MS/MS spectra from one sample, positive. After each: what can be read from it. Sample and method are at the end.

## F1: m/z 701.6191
699.475 5
698.469 3
667.606 5
666.602 22 <C44H78N2O2+•>
665.596 27 <C44H77N2O2+ loss of 2 H2O>
606.564 3
605.549 16 <C39H73O4+ loss of C5H8N2>
604.539 7
603.532 13 <C39H71O4+ loss of C5H10N2>
601.516 5 <C39H69O4+ loss of C5H12N2>
600.519 3
577.524 3
403.362 3
402.356 13
401.352 51 <C26H45N2O+>
385.329 29
384.326 100 <C26H42NO+>
355.298 8
339.285 3
265.254 5 <C18H33O+>
131.084 7
105.071 4 <C8H9+>
Call: Ion formula probably C44H81N2O4+. Class: Fatty Acyls. RT 9.6 min.
Possible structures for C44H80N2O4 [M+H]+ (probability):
  CCCCCCC(O)CCCCCCCCCCC(=O)NCc1cccc(CNC(=O)CCCCCCCCCCC(O)CCCCCC)c1, p=28%
  CCCCCCC(O)CCCCCCCCCCC(=O)NCc1ccc(CNC(=O)CCCCCCCCCCC(O)CCCCCC)cc1, p=17%
  CCCCCCCC(O)CCCCCCCCCC(=O)NCc1cccc(CNC(=O)CCCCCCCCCC(O)CCCCCCC)c1, p=3%
  something else, p=52%

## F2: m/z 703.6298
703.635 100 <C44H83N2O4+ precursor>
682.594 7
666.602 10 <C44H78N2O2+•>
665.597 14
606.553 15
605.551 36 <C39H73O4+ loss of C5H10N2>
604.543 13 <C42H70NO+ loss of C2H13NO3>
603.534 27 <C39H71O4+ loss of C5H12N2>
577.519 6 <C37H69O4+ loss of C7H14N2>
421.238 6
418.352 4
417.349 4 <C26H45N2O2+>
402.355 11
401.352 28 <C26H45N2O+>
385.330 16
384.328 46 <C26H42NO+>
355.299 5 <C25H39O+>
265.257 4
149.137 4
137.132 3 <C10H17+>
Call: Tentatively CCCCCCCCC=CCCCCCCCC(=O)OCC(CN1CCN(C)CC1)OC(=O)CCCCCCCC=CCCCCCCCC or a related isomer (C44H82N2O4, [M+H]+). RT 9.7 min.
Possible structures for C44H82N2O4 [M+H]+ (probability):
  CCCCCCCCC=CCCCCCCCC(=O)OCC(CN1CCN(C)CC1)OC(=O)CCCCCCCC=CCCCCCCCC, p=65%
  something else, p=35%

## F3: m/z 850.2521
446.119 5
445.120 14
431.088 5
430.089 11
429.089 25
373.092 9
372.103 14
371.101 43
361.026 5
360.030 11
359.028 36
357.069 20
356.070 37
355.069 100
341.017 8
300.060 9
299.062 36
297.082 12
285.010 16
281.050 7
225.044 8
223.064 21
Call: Reads as siloxane background ion. RT 10.9 min.

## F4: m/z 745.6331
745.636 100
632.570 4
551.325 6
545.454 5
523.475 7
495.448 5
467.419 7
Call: Ion formula probably C45H86NaO6+. RT 11.7 min.

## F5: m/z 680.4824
677.476 6
665.454 4
664.456 26
663.455 61 <C42H64O4P+ loss of NH3>
609.394 9
608.394 34
607.393 96 <C38H56O4P+ loss of C4H11N>
553.342 9 <C34H50O4P+ loss of C8H17N>
552.331 40
551.329 100 <C34H48O4P+ loss of C8H19N>
497.279 5 <C30H42O4P+ loss of C12H25N>
496.271 31
495.265 82 <C30H40O4P+ loss of C12H27N>
452.290 4 <C25H43NO4P+>
440.215 4
439.202 25 <C26H32O4P+>
383.141 4
363.168 3
Call: Likely Tris(2,4-di-tert-butylphenyl)phosphate, CC(C)(C)c1ccc(OP(=O)(Oc2ccc(C(C)(C)C)cc2C(C)(C)C)Oc2ccc(C(C)(C)C)cc2C(C)(C)C)c(C(C)(C)C)c1 (C42H63O4P, [M+NH4]+). Class: Organic phosphoric acids and derivatives. RT 11.8 min.
Possible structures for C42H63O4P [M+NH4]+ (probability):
  Tris(2,4-di-tert-butylphenyl)phosphate, CC(C)(C)c1ccc(OP(=O)(Oc2ccc(C(C)(C)C)cc2C(C)(C)C)Oc2ccc(C(C)(C)C)cc2C(C)(C)C)c(C(C)(C)C)c1, p=80%
  something else, p=20%

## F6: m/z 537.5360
537.533 3 <C34H69N2O2+ precursor>
300.309 7
299.305 23 <C18H39N2O+>
283.282 25
282.279 100 <C18H36NO+>
281.295 16 <C18H37N2+>
Call: Tentatively N-[2-(hexadecanoylamino)ethyl]hexadecanamide, CCCCCCCCCCCCCCCC(=O)NCCNC(=O)CCCCCCCCCCCCCCC or a related isomer (C34H68N2O2, [M+H]+). Class: Fatty Acyls. RT 11.9 min.
Possible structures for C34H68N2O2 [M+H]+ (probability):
  N-[2-(hexadecanoylamino)ethyl]hexadecanamide, CCCCCCCCCCCCCCCC(=O)NCCNC(=O)CCCCCCCCCCCCCCC, p=68%
  something else, p=32%

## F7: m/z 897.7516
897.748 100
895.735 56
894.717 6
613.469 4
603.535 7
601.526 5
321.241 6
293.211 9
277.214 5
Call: Ion formula probably C55H102NaO7+. RT 12.1 min.

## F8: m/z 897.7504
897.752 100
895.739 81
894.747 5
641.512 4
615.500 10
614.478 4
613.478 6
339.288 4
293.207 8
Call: The ion is C55H102NaO7+. RT 12.2 min.

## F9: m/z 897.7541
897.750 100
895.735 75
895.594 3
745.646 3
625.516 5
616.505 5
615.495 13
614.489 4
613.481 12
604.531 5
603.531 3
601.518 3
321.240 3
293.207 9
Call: The ion is C55H102NaO7+. RT 12.3 min.

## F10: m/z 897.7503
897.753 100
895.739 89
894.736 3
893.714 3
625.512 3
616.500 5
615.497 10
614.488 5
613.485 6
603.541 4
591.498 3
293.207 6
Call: The ion is C55H102NaO7+. RT 12.3 min.

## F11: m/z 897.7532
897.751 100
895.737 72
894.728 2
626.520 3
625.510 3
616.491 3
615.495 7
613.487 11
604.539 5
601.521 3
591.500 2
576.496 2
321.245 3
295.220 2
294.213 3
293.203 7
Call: The ion is C55H102NaO7+. RT 12.3 min.

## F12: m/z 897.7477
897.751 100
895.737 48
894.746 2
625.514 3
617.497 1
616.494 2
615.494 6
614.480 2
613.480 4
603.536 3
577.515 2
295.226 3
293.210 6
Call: The ion is C55H102NaO7+. RT 12.4 min.

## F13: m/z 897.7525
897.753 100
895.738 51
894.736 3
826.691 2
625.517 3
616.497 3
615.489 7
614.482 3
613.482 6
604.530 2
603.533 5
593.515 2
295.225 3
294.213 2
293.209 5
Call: The ion is C55H102NaO7+. RT 12.4 min.

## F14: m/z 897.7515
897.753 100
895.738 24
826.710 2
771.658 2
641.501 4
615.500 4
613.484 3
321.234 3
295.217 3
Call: The ion is C55H102NaO7+. RT 12.7 min.

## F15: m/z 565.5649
565.563 5 <C36H73N2O2+ precursor>
563.381 4
328.337 5
327.340 24
311.312 15
310.312 100 <C20H40NO+>
309.328 20 <C20H41N2+>
300.314 5
299.305 24 <C18H39N2O+>
283.282 22
282.280 100 <C18H36NO+>
281.296 15 <C18H37N2+>
Call: [M+H]+ of C36H72N2O2; probably N-[2-(hexadecanoylamino)ethyl]octadecanamide, CCCCCCCCCCCCCCCCCC(=O)NCCNC(=O)CCCCCCCCCCCCCCC or a near isomer. Class: Fatty Acyls. RT 13.0 min.
Possible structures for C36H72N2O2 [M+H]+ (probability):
  N-[2-(hexadecanoylamino)ethyl]octadecanamide, CCCCCCCCCCCCCCCCCC(=O)NCCNC(=O)CCCCCCCCCCCCCCC, p=73%
  something else, p=27%

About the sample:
Acquired on: maXis
Study design: Untargeted metabolomics survey of fermented liquids, beverages and infant formulas from the Global FoodOmics project, extracted with ethanol. The runs cover many different food types with no treatment design; blanks and standard mixes are included.
Method: C18 RP-UHPLC, positive polarity, maXis Impact
Run type: blank
Data set: GFOP - Food - Plate18 fermentedLQ
Keywords: Global FoodOmics, GFOP, food, fermented, liquid, beverage
Repository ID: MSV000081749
